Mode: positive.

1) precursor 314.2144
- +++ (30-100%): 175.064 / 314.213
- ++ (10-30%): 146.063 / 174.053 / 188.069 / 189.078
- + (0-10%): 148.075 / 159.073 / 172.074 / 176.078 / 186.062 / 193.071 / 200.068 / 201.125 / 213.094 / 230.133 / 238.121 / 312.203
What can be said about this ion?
Likely metal adduct ion. (p = 0.77). Retention 7.3 min.

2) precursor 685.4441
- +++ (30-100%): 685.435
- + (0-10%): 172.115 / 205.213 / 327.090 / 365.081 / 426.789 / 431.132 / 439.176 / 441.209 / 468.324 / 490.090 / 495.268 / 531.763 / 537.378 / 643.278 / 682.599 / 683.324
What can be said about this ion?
Tentative composition C42H63NaO4P+. This ion alone may not settle the call. Retention 7.3 min.

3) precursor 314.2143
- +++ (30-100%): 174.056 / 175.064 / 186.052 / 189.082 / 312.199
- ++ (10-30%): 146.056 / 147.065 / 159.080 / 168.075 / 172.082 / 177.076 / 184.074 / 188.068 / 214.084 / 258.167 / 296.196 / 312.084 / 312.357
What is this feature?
Likely metal adduct ion. (p = 0.77). Retention 7.3 min.

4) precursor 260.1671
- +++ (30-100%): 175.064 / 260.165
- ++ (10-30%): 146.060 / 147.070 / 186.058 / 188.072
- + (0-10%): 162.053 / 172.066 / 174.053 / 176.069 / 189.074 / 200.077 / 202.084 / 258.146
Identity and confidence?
Ion C16H22NO2+, likely [M+H]+ of C16H21NO2; structure open. (p = 0.77). Retention 7.4 min.
Possible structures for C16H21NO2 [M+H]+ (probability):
- 2-heptyl-3-hydroxy-4(1H)-Quinolone, CCCCCCCc1nc2ccccc2c(O)c1O 0.38
- other 0.62
Annotated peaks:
- 260.165 C16H22NO2+ precursor
- 202.084 C12H12NO2+ loss of C4H10
- 188.072 C11H10NO2+ loss of C5H12
- 174.053 C10H8NO2+ loss of C6H14
- 146.060 C9H8NO+

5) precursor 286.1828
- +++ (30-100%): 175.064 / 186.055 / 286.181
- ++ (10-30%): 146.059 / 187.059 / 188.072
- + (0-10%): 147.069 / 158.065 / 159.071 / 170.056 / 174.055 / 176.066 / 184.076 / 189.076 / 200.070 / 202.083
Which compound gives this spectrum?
Reads as calcium adduct ion (CaC15H29NNa+). (p = 0.79). Retention 7.4 min.

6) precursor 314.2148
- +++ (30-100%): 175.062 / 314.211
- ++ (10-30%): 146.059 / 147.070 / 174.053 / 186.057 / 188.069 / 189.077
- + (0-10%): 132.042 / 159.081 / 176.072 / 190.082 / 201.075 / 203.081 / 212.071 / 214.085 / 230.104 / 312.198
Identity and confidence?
Likely metal adduct ion. (p = 0.77). Retention 7.4 min.

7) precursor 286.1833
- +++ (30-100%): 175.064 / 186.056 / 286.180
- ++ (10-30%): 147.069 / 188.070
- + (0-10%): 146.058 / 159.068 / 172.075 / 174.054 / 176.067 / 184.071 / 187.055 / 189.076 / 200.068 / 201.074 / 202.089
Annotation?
Reads as calcium adduct ion (CaC15H29NNa+). (p = 0.79). Retention 7.5 min.

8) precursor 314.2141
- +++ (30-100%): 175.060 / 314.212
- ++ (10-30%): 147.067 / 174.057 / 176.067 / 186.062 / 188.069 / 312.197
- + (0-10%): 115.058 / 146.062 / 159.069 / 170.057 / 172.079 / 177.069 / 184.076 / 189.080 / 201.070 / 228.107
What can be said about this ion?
Tentative composition C20H28NO2+. Retention 7.5 min.

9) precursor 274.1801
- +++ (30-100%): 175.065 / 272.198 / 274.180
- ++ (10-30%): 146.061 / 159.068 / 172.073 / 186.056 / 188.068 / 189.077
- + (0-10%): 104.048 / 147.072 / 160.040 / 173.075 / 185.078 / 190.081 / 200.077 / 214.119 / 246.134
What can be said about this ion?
Ion C17H24NO2+, likely [M+H]+ of C17H23NO2; structure open. Much of the strong signal is not assigned to this ion. Retention 7.5 min.

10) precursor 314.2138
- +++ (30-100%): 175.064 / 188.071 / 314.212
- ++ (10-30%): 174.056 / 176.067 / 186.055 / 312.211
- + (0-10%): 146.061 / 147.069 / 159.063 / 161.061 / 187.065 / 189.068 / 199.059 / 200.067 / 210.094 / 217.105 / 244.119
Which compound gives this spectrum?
Ion C20H28NO2+, likely [M+H]+ of C20H27NO2; structure open. Likely class: Quinolines and derivatives. (p = 0.85). Retention 7.5 min.
Possible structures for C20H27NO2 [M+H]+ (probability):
- CCCCCCCCC=CCc1[nH]c2ccccc2c(=O)c1O (in silico) 0.15
- 1-hydroxy-2-[(Z)-undec-4-enyl]quinolin-4-one, CCCCCCC=CCCCc1cc(=O)c2ccccc2n1O 0.04
- other 0.81
Annotated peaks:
- 314.212 C20H28NO2+ precursor
- 188.071 C11H10NO2+
- 186.055 C11H8NO2+
- 174.056 C10H8NO2+
- 161.061 C10H9O2+
- 146.061 C9H8NO+

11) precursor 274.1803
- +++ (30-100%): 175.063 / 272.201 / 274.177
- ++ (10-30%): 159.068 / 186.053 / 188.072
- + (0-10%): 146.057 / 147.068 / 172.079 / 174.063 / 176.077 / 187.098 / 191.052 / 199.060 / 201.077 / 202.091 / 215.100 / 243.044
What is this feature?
Ion C17H24NO2+, likely [M+H]+ of C17H23NO2; structure open. Retention 7.5 min.

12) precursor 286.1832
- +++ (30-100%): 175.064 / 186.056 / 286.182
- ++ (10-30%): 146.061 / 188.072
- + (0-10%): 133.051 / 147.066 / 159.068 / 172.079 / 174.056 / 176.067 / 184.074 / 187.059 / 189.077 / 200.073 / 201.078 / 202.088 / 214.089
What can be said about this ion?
Reads as calcium adduct ion (CaC15H29NNa+). (p = 0.79). Retention 7.6 min.

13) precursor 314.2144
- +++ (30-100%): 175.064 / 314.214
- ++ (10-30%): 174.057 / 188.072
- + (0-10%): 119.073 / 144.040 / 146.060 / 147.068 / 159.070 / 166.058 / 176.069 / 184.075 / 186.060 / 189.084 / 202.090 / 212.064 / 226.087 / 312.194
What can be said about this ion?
Ion C20H28NO2+, likely [M+H]+ of C20H27NO2; structure open. This scan alone may not settle the call. (p = 0.72). Retention 7.6 min.
Possible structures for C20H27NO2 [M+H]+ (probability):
- CCCCCCCCCC=Cc1cc(=O)c2ccccc2n1O (in silico) 0.11
- other 0.89
Annotated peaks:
- 314.214 C20H28NO2+ precursor
- 188.072 C11H10NO2+
- 184.075 C12H10NO+
- 174.057 C10H8NO2+
- 146.060 C9H8NO+

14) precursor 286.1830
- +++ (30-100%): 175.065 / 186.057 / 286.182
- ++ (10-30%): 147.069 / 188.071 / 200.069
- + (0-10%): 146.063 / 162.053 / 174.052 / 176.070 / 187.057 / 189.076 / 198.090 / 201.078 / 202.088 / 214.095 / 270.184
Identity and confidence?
Reads as calcium adduct ion (CaC15H29NNa+). (p = 0.79). Retention 7.7 min.

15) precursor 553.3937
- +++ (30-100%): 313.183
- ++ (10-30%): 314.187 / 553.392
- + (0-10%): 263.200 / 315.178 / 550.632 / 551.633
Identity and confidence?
Tentative composition C30H58NaO5S+. This scan alone may not settle the call. (p = 0.65). Retention 7.7 min.
Possible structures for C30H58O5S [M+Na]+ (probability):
- Didodecyl 3,3'-sulphinylbispropionate, CCCCCCCCCCCCOC(=O)CC[S+]([O-])CCC(=O)OCCCCCCCCCCCC 0.24
- other 0.76

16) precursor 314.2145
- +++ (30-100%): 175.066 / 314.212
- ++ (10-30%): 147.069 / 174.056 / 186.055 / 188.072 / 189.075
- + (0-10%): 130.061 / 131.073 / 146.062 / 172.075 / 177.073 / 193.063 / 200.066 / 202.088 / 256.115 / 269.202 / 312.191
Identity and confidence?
Likely metal adduct ion. (p = 0.77). Retention 7.7 min.

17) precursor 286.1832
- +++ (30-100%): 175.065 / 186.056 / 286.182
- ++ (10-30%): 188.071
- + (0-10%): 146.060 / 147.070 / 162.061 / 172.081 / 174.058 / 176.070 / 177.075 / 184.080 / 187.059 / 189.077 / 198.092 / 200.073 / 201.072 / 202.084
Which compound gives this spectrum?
Reads as calcium adduct ion (CaC15H29NNa+). (p = 0.79). Retention 7.7 min.

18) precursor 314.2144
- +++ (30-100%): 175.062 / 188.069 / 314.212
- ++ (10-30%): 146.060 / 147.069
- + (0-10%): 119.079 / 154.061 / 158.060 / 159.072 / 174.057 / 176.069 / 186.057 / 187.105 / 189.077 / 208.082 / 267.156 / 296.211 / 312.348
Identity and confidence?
Likely metal adduct ion. (p = 0.77). Retention 7.7 min.

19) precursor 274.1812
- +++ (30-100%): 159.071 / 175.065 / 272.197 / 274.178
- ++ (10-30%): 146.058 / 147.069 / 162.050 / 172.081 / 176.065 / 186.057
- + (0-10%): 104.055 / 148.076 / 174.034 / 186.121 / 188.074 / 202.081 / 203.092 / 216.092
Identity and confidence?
Tentative composition C17H24NO2+. This scan alone may not settle the call. Retention 7.7 min.

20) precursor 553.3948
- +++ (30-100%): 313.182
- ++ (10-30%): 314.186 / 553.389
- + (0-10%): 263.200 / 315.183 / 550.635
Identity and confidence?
Tentative composition C30H58NaO5S+. This scan alone may not settle the call. (p = 0.68). Retention 7.7 min.
Possible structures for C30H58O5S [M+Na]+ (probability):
- Didodecyl 3,3'-sulphinylbispropionate, CCCCCCCCCCCCOC(=O)CC[S+]([O-])CCC(=O)OCCCCCCCCCCCC 0.24
- other 0.76

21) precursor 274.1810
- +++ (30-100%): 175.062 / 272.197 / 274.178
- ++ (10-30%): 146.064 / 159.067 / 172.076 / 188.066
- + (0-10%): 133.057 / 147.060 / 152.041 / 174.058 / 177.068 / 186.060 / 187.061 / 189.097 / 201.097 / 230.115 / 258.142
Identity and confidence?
Tentative composition C17H24NO2+. This scan alone may not settle the call. Retention 7.8 min.

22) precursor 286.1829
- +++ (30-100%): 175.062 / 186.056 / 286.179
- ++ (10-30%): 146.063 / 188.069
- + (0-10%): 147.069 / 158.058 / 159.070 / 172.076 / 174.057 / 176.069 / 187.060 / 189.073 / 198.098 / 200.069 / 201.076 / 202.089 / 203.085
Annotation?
Reads as calcium adduct ion (CaC15H29NNa+). (p = 0.79). Retention 7.8 min.

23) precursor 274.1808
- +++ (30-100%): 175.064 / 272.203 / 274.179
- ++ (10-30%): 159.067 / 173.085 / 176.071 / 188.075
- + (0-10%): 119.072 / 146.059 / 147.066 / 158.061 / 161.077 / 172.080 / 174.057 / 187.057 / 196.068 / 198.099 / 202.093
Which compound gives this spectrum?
Ion C17H24NO2+, likely [M+H]+ of C17H23NO2; structure open. Retention 7.8 min.

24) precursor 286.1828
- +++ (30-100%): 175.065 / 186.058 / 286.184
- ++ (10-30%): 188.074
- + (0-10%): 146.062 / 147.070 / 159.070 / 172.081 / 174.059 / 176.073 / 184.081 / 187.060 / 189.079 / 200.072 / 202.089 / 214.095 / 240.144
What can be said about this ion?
Reads as calcium adduct ion (CaC15H29NNa+). (p = 0.79). Retention 7.8 min.

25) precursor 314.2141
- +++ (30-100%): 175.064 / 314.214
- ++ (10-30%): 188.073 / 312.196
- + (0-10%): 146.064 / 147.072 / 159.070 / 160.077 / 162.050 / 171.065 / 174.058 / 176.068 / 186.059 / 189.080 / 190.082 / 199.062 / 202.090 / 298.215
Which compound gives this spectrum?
Likely metal adduct ion. (p = 0.77). Retention 7.8 min.

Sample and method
Sample origin: Pseudomonas aeruginosa
Acquired on: microTOF LC
Study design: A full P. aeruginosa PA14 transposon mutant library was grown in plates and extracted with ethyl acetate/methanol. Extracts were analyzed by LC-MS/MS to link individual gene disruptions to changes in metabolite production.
Extract: ethyl acetate/methanol
Genotype: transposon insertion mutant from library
Strain: PA14
Study: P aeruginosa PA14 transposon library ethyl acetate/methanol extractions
